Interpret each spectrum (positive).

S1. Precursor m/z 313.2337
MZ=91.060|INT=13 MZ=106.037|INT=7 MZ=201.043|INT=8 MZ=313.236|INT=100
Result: Ion formula probably C16H34NaO4+. Another ion of the same compound would help confirm this. Observed at 355 s.

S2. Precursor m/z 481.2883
MZ=111.082|INT=3 MZ=123.037|INT=4 MZ=171.113|INT=3 MZ=228.158|INT=84 MZ=229.163|INT=9 MZ=239.022|INT=3 MZ=254.134|INT=18[C11H21NNaO4+] MZ=255.138|INT=6 MZ=452.164|INT=2 MZ=481.288|INT=100[precursor]
Result: C23H42N2NaO7+; most likely C23H42N2O7 as [M+Na]+. No structure assigned. Observed at 273 s.

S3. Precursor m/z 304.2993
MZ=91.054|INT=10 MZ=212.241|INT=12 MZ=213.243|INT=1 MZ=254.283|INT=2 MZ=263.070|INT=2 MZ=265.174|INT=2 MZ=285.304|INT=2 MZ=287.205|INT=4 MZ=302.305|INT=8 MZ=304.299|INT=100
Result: [M]+ of C21H38N: Benzododecinium, CCCCCCCCCCCC[N+](C)(C)Cc1ccccc1, or an isomer much like it. Observed at 339 s.

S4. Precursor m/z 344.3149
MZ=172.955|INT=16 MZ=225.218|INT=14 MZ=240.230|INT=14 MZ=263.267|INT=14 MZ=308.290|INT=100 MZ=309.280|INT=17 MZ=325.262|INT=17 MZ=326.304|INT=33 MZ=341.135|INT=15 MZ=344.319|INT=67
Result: Ion formula C20H42NO3+; adduct and structure open. Observed at 324 s.

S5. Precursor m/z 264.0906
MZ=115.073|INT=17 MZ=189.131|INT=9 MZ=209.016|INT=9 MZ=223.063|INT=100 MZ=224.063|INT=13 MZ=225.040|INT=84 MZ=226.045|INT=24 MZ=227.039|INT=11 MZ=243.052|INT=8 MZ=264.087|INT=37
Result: Likely siloxane background ion. Observed at 297 s.

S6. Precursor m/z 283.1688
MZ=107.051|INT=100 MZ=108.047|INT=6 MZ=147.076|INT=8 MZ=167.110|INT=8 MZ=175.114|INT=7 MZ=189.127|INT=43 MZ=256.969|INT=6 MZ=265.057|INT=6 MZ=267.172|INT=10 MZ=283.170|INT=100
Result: Ion formula C19H23O2+; adduct and structure open. This scan alone may not settle the call. Observed at 268 s.

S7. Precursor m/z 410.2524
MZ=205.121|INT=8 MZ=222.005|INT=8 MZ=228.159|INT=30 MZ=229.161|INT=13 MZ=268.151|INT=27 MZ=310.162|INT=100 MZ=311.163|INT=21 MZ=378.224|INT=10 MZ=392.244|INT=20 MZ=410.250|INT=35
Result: Precursor loses H2O to 392.244. Observed at 337 s.

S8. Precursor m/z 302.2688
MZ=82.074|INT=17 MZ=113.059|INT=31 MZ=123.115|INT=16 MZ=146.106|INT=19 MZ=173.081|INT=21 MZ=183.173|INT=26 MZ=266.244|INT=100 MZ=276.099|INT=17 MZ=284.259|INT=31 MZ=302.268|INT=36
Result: Ion formula probably C17H36NO3+. Observed at 281 s.

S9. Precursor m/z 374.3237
MZ=88.081|INT=2 MZ=119.051|INT=2 MZ=146.041|INT=2 MZ=227.129|INT=2 MZ=237.112|INT=4 MZ=252.165|INT=2 MZ=255.148|INT=2 MZ=255.230|INT=68[C16H31O2+] MZ=256.235|INT=15 MZ=374.325|INT=100[precursor]
Result: Ion formula probably C21H44NO4+. This scan alone may not settle the call. Observed at 333 s.

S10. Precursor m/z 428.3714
MZ=121.100|INT=2 MZ=309.278|INT=89[C20H37O2+] MZ=310.280|INT=16 MZ=428.374|INT=100[precursor]
Result: Ion formula C25H50NO4+; adduct and structure open. This scan alone may not settle the call. Observed at 373 s.

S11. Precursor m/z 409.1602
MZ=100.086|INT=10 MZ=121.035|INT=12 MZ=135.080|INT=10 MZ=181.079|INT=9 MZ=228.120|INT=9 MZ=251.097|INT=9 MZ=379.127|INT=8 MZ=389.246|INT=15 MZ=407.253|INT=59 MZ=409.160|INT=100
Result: Ion formula probably C22H26NaO6+. This scan alone may not settle the call. Observed at 307 s.

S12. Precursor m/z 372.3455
MZ=93.072|INT=12 MZ=95.088|INT=10 MZ=128.104|INT=13 MZ=254.077|INT=11 MZ=259.057|INT=11 MZ=261.193|INT=12 MZ=283.262|INT=100[C18H35O2+] MZ=284.263|INT=12 MZ=370.322|INT=11 MZ=372.346|INT=99[precursor]
Result: Ion formula probably C22H46NO3+. Observed at 368 s.

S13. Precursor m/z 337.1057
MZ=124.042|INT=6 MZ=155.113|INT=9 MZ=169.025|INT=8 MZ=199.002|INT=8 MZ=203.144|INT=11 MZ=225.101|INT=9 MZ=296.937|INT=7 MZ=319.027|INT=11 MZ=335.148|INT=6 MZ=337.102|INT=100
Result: Ion formula probably C18H18NaO5+. Another ion of the same compound would help confirm this. Observed at 328 s.

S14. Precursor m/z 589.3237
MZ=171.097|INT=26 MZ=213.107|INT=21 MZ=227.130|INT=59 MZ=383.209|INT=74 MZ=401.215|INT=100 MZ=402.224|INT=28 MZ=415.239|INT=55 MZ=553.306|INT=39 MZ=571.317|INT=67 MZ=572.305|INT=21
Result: Ion formula C29H49O12+; adduct and structure open. This scan alone may not settle the call. Observed at 309 s.

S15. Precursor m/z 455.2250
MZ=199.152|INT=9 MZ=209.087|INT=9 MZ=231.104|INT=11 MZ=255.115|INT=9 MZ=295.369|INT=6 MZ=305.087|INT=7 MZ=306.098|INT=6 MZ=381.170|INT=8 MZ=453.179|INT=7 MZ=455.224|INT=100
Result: Ion formula probably C21H36NaO9+. Another ion of the same compound would help confirm this. Observed at 268 s.

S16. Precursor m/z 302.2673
MZ=139.040|INT=14 MZ=185.092|INT=8 MZ=236.235|INT=36 MZ=238.234|INT=10 MZ=246.217|INT=9 MZ=248.243|INT=13 MZ=252.142|INT=11 MZ=266.247|INT=100[C17H32NO+] MZ=283.223|INT=12 MZ=284.276|INT=9
Result: Ion formula probably C17H36NO3+. This scan alone may not settle the call. Observed at 280 s.

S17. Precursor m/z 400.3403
MZ=85.030|INT=8 MZ=119.079|INT=7 MZ=127.071|INT=7 MZ=176.074|INT=7 MZ=242.176|INT=11[C13H24NO3+] MZ=272.219|INT=7 MZ=281.247|INT=71[C18H33O2+] MZ=282.260|INT=7 MZ=296.291|INT=24 MZ=400.342|INT=100[precursor]
Result: Ion formula probably C23H46NO4+. Observed at 345 s.

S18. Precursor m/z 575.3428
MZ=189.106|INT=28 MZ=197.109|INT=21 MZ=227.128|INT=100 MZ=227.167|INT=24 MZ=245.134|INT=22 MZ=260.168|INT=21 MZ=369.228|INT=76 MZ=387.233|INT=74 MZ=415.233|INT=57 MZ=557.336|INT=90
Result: Ion formula C29H51O11+; adduct and structure open. This scan alone may not settle the call. Some main peaks are unassigned, so the spectrum may be mixed. Observed at 314 s.

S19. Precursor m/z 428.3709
MZ=309.278|INT=98[C20H37O2+] MZ=310.281|INT=19 MZ=311.282|INT=2 MZ=428.372|INT=100[precursor]
Result: Tentatively CCCCCCCCC=CCCCCCCCC(=O)OCC[N+](C)(CCO)CCO or a related isomer (C25H50NO4, [M]+). Observed at 374 s.
Candidates for C25H50NO4 [M]+, with the chance of each: CCCCCCCCC=CCCCCCCCC(=O)OCC[N+](C)(CCO)CCO, p=59% | something else, p=41%

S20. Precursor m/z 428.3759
MZ=309.279|INT=100[C20H37O2+] MZ=310.280|INT=18 MZ=428.373|INT=95[precursor]
Result: Tentatively CCCCCCCCC=CCCCCCCCC(=O)OCC[N+](C)(CCO)CCO or a related isomer (C25H50NO4, [M]+). Observed at 373 s.
Candidates for C25H50NO4 [M]+, with the chance of each: CCCCCCCCC=CCCCCCCCC(=O)OCC[N+](C)(CCO)CCO, p=59% | something else, p=41%

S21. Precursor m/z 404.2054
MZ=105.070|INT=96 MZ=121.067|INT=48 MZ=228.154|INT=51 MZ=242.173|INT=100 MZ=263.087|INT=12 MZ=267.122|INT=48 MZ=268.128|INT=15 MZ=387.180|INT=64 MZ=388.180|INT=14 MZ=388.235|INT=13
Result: Ion formula probably C22H30NO6+. Observed at 289 s.

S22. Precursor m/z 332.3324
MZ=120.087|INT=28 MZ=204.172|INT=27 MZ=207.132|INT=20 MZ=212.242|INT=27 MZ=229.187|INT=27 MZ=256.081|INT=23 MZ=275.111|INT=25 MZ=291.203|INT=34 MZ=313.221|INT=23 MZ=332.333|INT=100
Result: Ion formula C23H42N+; adduct and structure open. This scan alone may not settle the call. Some main peaks are unassigned, so the spectrum may be mixed. Observed at 359 s.

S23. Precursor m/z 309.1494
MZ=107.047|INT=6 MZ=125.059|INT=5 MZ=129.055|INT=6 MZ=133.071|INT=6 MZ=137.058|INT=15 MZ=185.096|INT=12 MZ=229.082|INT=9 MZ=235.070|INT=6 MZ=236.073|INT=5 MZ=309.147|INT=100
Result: Ion formula probably C20H21O3+. This scan alone may not settle the call. Observed at 293 s.

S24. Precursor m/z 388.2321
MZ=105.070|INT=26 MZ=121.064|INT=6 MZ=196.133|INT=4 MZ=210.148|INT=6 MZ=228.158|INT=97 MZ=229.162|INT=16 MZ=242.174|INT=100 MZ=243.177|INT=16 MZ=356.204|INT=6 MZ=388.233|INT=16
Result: Precursor loses C6H10O4 to 242.174. Fragments with one fitting formula: 105.070 C8H9+. Observed at 289 s.

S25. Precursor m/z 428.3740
MZ=102.088|INT=1 MZ=113.063|INT=2 MZ=203.123|INT=2 MZ=278.187|INT=2 MZ=309.278|INT=65[C20H37O2+] MZ=310.170|INT=2 MZ=310.282|INT=16 MZ=426.402|INT=1 MZ=428.373|INT=100[precursor]
Result: Ion formula probably C25H50NO4+. Observed at 369 s.
Candidates for C25H50NO4 [M]+, with the chance of each: CCCCCCCCC=CCCCCCCCC(=O)OCC[N+](C)(CCO)CCO, p=39% | something else, p=61%

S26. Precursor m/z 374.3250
MZ=103.079|INT=2 MZ=119.050|INT=5[C8H7O+] MZ=120.051|INT=2 MZ=120.100|INT=2 MZ=237.109|INT=11 MZ=255.231|INT=82[C16H31O2+] MZ=256.232|INT=15 MZ=257.229|INT=3 MZ=297.222|INT=2 MZ=374.325|INT=100[precursor]
Result: Ion formula probably C21H44NO4+. This scan alone may not settle the call. Observed at 331 s.

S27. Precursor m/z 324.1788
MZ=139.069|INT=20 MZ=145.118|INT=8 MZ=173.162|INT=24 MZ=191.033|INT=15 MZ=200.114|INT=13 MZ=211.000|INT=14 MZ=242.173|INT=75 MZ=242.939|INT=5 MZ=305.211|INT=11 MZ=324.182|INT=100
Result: No annotation. Observed at 265 s.

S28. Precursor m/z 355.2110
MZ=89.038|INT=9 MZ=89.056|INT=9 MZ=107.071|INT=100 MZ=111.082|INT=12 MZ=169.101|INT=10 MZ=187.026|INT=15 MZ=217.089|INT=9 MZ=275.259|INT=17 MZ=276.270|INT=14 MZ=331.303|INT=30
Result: Fragments with one fitting formula: 169.101 C13H13+, 107.071 C4H11O3+, 89.038 C7H5+. Observed at 355 s.

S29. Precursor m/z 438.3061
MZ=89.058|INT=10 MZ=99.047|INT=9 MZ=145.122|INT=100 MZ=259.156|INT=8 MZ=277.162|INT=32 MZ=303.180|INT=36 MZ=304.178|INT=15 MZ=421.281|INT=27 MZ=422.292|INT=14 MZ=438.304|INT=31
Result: Precursor loses NH3 to 421.281. Observed at 350 s.

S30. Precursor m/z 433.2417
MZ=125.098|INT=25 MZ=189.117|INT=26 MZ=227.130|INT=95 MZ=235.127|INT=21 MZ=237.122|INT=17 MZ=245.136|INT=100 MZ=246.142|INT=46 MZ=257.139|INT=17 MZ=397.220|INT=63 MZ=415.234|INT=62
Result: Ion formula probably C21H37O9+. Observed at 265 s.

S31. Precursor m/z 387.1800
MZ=91.058|INT=12 MZ=93.070|INT=15[C7H9+] MZ=95.052|INT=21 MZ=119.049|INT=100[C8H7O+] MZ=137.056|INT=9 MZ=267.120|INT=73[C14H19O5+] MZ=268.129|INT=16[C14H20O5+•] MZ=335.658|INT=9 MZ=341.138|INT=12[C20H21O5+] MZ=385.218|INT=37
Result: Ion formula probably C22H27O6+. This scan alone may not settle the call. Observed at 319 s.
Candidates for C22H26O6 [M+H]+, with the chance of each: Cc1ccc(C2OCC(C(O)C(O)C3COC(c4ccc(C)cc4)O3)O2)cc1, p=7% | O=C(Cc1ccccc1)c1ccc2c(c1)OCCOCCOCCOCCO2, p=3% | something else, p=90%

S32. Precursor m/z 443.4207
MZ=120.103|INT=5[C5H14NO2+] MZ=301.208|INT=3 MZ=324.325|INT=100[C21H42NO+] MZ=325.329|INT=17 MZ=326.331|INT=4 MZ=363.311|INT=13 MZ=364.308|INT=5 MZ=427.299|INT=4 MZ=443.421|INT=52[precursor]
Result: Ion formula probably C26H55N2O3+. Class: Fatty Acyls. Observed at 365 s.
Candidates for C26H55N2O3 [M]+, with the chance of each: CCCCCCCCCCCCCCCCCC(=O)NCCC[N+](C)(C)CC(O)CO, p=49% | something else, p=51%

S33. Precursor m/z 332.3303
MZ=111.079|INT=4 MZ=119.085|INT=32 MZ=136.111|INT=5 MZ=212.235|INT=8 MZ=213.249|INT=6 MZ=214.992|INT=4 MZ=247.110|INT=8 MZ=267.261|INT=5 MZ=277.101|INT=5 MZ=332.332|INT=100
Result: Ion formula probably C23H42N+. Observed at 364 s.

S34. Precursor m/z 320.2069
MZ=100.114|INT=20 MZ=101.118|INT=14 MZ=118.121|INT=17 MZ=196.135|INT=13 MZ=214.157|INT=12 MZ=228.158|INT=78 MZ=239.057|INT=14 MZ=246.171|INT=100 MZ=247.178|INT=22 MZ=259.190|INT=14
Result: Ranked ion formulas (unconfirmed): C15H30NO6+, score 0.52. Under C15H30NO6+: fragment formulas: 259.190 C14H27O4+, 246.171 C12H24NO4+, 228.158 C12H22NO3+. Observed at 253 s.

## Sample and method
Organism: Homo sapiens
Acquired on: maXis
Preparation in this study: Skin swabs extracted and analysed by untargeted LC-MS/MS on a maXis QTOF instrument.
Material: skin swab
Clinical group: psoriasis
Title: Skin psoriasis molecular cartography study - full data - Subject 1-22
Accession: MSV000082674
